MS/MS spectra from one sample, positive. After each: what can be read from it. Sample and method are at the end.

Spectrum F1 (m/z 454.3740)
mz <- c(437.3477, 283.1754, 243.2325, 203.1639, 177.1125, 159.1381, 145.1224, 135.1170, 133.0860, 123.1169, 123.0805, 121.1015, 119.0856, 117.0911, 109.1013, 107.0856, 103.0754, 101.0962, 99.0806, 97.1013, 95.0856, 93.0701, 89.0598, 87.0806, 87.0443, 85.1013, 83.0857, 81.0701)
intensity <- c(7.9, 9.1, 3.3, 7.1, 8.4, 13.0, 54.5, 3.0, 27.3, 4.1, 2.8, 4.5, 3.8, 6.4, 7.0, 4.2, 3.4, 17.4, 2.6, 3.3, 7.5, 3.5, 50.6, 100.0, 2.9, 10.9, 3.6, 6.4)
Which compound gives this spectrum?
Tentatively CCCCCCCOCCOCCOCCOCCOCCOCCOCCCC or a related isomer (C23H48O7, [M+NH4]+). Class: Organooxygen compounds. RT = 10.7 min.
Peaks:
437.3477 = C23H49O7+ loss of NH3
283.1754 = C12H27O7+ loss of C11H25N
203.1639 = C11H23O3+
177.1125 = C8H17O4+
159.1381 = C9H19O2+
145.1224 = C8H17O2+
133.0860 = C6H13O3+
123.1169 = C9H15+
121.1015 = C9H13+
117.0911 = C6H13O2+
109.1013 = C8H13+
107.0856 = C8H11+
101.0962 = C6H13O+
95.0856 = C7H11+
89.0598 = C4H9O2+
87.0806 = C5H11O+
85.1013 = C6H13+
81.0701 = C6H9+

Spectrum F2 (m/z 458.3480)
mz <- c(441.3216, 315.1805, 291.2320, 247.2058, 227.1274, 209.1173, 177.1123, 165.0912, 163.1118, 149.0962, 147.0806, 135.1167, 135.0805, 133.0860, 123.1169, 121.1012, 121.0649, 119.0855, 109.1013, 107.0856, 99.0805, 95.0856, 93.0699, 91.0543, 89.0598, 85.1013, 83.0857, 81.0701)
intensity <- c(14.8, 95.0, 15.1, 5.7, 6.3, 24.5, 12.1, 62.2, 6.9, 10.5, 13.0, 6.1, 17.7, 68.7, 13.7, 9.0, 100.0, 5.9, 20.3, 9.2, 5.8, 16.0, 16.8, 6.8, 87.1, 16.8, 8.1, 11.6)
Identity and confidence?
Tentatively CCCCCCCCCc1ccc(OCCOCCOCCOCCOCCO)cc1 or a related isomer (C25H44O6, [M+NH4]+). Class: Benzene and substituted derivatives. RT = 10.8 min.
Peaks:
441.3216 = C25H45O6+ loss of NH3
315.1805 = C16H27O6+ loss of C9H21N
247.2058 = C17H27O+
227.1274 = C12H19O4+
209.1173 = C12H17O3+
165.0912 = C10H13O2+
163.1118 = C11H15O+
149.0962 = C10H13O+
147.0806 = C10H11O+
135.1167 = C10H15+
135.0805 = C9H11O+
123.1169 = C9H15+
121.1012 = C9H13+
121.0649 = C8H9O+
119.0855 = C9H11+
109.1013 = C8H13+
107.0856 = C8H11+
99.0805 = C6H11O+
95.0856 = C7H11+
93.0699 = C7H9+
91.0543 = C7H7+
85.1013 = C6H13+
83.0857 = C6H11+
81.0701 = C6H9+
Structure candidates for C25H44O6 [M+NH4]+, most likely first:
CCCCCCC(C)(C)c1ccc(OCCOCCOCCOCCOCCO)cc1 (0.28)
CCCCCCCCCc1ccc(OCCOCCOCCOCCOCCO)cc1 (0.14)
something else (0.58)

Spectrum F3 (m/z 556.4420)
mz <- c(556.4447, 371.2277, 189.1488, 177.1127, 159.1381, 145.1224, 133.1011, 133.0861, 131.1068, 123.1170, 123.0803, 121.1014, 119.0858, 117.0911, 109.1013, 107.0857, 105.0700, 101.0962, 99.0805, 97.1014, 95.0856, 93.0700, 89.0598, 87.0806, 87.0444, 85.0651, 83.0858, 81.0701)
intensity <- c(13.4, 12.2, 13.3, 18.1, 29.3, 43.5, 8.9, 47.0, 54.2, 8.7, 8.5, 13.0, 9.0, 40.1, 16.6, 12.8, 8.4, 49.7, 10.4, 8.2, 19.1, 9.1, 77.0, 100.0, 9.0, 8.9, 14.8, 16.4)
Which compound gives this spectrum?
Ion formula probably C28H62NO9+. RT = 10.8 min.
Peaks:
556.4447 = precursor
371.2277 = C16H35O9+ loss of C12H27N
189.1488 = C10H21O3+
177.1127 = C8H17O4+
159.1381 = C9H19O2+
145.1224 = C8H17O2+
133.1011 = C10H13+
133.0861 = C6H13O3+
131.1068 = C7H15O2+
123.1170 = C9H15+
123.0803 = C8H11O+
121.1014 = C9H13+
119.0858 = C9H11+
117.0911 = C6H13O2+
109.1013 = C8H13+
107.0857 = C8H11+
105.0700 = C8H9+
101.0962 = C6H13O+
99.0805 = C6H11O+
97.1014 = C7H13+
95.0856 = C7H11+
93.0700 = C7H9+
89.0598 = C4H9O2+
87.0806 = C5H11O+
87.0444 = C4H7O2+
85.0651 = C5H9O+
83.0858 = C6H11+
81.0701 = C6H9+
Structure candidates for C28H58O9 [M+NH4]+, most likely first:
Octaethylene glycol monododecyl ether, CCCCCCCCCCCCOCCOCCOCCOCCOCCOCCOCCOCCO (0.46)
something else (0.54)

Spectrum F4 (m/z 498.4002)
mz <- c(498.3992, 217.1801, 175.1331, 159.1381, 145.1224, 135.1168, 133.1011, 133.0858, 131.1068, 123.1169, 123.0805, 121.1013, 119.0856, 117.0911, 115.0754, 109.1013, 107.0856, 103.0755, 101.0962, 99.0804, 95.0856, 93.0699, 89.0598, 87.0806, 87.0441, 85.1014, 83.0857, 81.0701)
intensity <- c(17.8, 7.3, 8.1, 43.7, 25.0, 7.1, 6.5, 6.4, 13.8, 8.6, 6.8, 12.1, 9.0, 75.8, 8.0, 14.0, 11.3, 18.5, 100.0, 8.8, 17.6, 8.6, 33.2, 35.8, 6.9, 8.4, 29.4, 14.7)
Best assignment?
Likely formula C25H52O8 ([M+NH4]+, ion C25H56NO8+). This scan alone may not settle the call. RT = 10.5 min.
Peaks:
498.3992 = precursor
217.1801 = C12H25O3+
175.1331 = C9H19O3+
159.1381 = C9H19O2+
145.1224 = C8H17O2+
135.1168 = C10H15+
133.1011 = C10H13+
133.0858 = C6H13O3+
131.1068 = C7H15O2+
123.1169 = C9H15+
123.0805 = C8H11O+
121.1013 = C9H13+
119.0856 = C9H11+
117.0911 = C6H13O2+
115.0754 = C6H11O2+
109.1013 = C8H13+
107.0856 = C8H11+
103.0755 = C5H11O2+
101.0962 = C6H13O+
99.0804 = C6H11O+
95.0856 = C7H11+
93.0699 = C7H9+
89.0598 = C4H9O2+
87.0806 = C5H11O+
87.0441 = C4H7O2+
85.1014 = C6H13+
83.0857 = C6H11+
81.0701 = C6H9+
Structure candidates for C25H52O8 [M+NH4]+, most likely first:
CCCCCCCCOCCOCCOCCOCCOCCOCCOCCOC(C)C (0.29)
something else (0.71)

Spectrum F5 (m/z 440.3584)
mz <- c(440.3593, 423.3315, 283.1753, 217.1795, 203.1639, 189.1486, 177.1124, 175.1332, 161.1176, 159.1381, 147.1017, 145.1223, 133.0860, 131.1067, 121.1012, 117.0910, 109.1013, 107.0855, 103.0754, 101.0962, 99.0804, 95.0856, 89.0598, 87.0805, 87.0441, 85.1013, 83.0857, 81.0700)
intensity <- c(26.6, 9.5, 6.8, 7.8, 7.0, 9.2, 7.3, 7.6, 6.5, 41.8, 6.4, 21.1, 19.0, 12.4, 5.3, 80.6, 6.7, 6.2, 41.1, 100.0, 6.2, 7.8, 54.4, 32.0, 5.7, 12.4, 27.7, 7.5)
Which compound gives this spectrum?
Tentatively CCCCCCOCCOCCOCCOCCOCCOCCOCCCC or a related isomer (C22H46O7, [M+NH4]+). Class: Organooxygen compounds. RT = 10.2 min.
Peaks:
440.3593 = precursor
423.3315 = C22H47O7+ loss of NH3
283.1753 = C12H27O7+ loss of C10H23N
217.1795 = C12H25O3+
203.1639 = C11H23O3+
189.1486 = C10H21O3+
177.1124 = C8H17O4+
175.1332 = C9H19O3+
161.1176 = C8H17O3+
159.1381 = C9H19O2+
147.1017 = C7H15O3+
145.1223 = C8H17O2+
133.0860 = C6H13O3+
131.1067 = C7H15O2+
121.1012 = C9H13+
117.0910 = C6H13O2+
109.1013 = C8H13+
107.0855 = C8H11+
103.0754 = C5H11O2+
101.0962 = C6H13O+
99.0804 = C6H11O+
95.0856 = C7H11+
89.0598 = C4H9O2+
87.0805 = C5H11O+
87.0441 = C4H7O2+
85.1013 = C6H13+
83.0857 = C6H11+
81.0700 = C6H9+
Structure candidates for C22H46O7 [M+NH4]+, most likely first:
CCCCCCOCCOCCOCCOCCOCCOCCOCCCC (0.26)
something else (0.74)

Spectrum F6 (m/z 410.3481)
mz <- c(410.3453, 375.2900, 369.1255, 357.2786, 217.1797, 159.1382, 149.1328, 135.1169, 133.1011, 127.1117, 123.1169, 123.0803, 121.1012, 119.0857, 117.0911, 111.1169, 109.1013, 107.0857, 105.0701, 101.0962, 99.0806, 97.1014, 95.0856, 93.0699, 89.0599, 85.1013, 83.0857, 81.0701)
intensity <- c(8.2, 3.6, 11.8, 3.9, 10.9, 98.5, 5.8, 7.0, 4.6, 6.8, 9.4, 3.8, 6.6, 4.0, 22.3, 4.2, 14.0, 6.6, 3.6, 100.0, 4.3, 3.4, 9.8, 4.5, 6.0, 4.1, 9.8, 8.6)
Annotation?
Tentatively 2-[2-[2-[2-(2-undecoxyethoxy)ethoxy]ethoxy]ethoxy]ethanol, CCCCCCCCCCCOCCOCCOCCOCCOCCO or a related isomer (C21H44O6, [M+NH4]+). Class: Organooxygen compounds. This scan alone may not settle the call. RT = 10.8 min.
Peaks:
410.3453 = precursor
217.1797 = C12H25O3+ loss of C9H23NO3
159.1382 = C9H19O2+
149.1328 = C11H17+
135.1169 = C10H15+
133.1011 = C10H13+
127.1117 = C8H15O+
123.1169 = C9H15+
121.1012 = C9H13+
119.0857 = C9H11+
117.0911 = C6H13O2+
111.1169 = C8H15+
109.1013 = C8H13+
107.0857 = C8H11+
101.0962 = C6H13O+
99.0806 = C6H11O+
95.0856 = C7H11+
93.0699 = C7H9+
85.1013 = C6H13+
83.0857 = C6H11+
81.0701 = C6H9+
Structure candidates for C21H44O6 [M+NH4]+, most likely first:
2-[2-[2-[2-(2-undecoxyethoxy)ethoxy]ethoxy]ethoxy]ethanol, CCCCCCCCCCCOCCOCCOCCOCCOCCO (0.53)
CC(C)CCCCCCCCOCCOCCOCCOCCOCCO (0.04)
something else (0.43)

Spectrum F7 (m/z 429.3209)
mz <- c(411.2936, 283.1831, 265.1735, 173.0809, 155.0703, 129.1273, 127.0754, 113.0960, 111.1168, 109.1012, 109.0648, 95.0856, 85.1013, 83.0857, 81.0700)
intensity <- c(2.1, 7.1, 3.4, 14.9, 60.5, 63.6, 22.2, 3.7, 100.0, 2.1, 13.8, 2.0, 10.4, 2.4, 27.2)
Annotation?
Ion formula probably C24H45O6+. This ion alone may not settle the call. RT = 10.7 min.
Peaks:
173.0809 = C8H13O4+
155.0703 = C8H11O3+
129.1273 = C8H17O+
127.0754 = C7H11O2+
111.1168 = C8H15+
109.0648 = C7H9O+
85.1013 = C6H13+
81.0700 = C6H9+

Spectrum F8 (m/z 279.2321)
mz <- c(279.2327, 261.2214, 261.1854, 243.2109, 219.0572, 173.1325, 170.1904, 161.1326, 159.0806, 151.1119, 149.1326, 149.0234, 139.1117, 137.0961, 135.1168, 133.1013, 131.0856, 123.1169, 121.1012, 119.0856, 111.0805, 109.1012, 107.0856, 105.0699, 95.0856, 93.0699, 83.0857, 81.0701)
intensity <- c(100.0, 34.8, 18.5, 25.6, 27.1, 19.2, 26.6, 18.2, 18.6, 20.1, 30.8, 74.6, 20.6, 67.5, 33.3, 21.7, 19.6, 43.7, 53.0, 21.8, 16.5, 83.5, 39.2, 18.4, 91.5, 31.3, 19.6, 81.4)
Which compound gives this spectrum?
The ion is C18H31O2+. Class: Fatty Acyls. RT = 10.2 min.
Peaks:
279.2327 = precursor
261.2214 = C18H29O+ loss of H2O
243.2109 = C18H27+ loss of 2 H2O
161.1326 = C12H17+ loss of C6H14O2
151.1119 = C10H15O+ loss of C8H16O
149.1326 = C11H17+ loss of C7H14O2
139.1117 = C9H15O+ loss of C9H16O
137.0961 = C9H13O+ loss of C9H18O
135.1168 = C10H15+ loss of C8H16O2
133.1013 = C10H13+ loss of C8H18O2
131.0856 = C10H11+ loss of C8H20O2
123.1169 = C9H15+ loss of C9H16O2
121.1012 = C9H13+ loss of C9H18O2
119.0856 = C9H11+ loss of C9H20O2
111.0805 = C7H11O+ loss of C11H20O
109.1012 = C8H13+ loss of C10H18O2
107.0856 = C8H11+ loss of C10H20O2
105.0699 = C8H9+ loss of C10H22O2
95.0856 = C7H11+ loss of C11H20O2
93.0699 = C7H9+ loss of C11H22O2
83.0857 = C6H11+ loss of C12H20O2
81.0701 = C6H9+ loss of C12H22O2

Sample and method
Source given for the study: environmental samples
Mass spectrometer: Q Exactive
Preparation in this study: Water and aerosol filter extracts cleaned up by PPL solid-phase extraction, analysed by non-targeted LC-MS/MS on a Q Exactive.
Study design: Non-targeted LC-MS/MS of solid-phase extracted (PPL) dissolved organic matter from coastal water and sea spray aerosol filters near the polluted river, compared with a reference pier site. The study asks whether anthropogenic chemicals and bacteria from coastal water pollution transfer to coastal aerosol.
Material: aerosol filter extract
Dataset: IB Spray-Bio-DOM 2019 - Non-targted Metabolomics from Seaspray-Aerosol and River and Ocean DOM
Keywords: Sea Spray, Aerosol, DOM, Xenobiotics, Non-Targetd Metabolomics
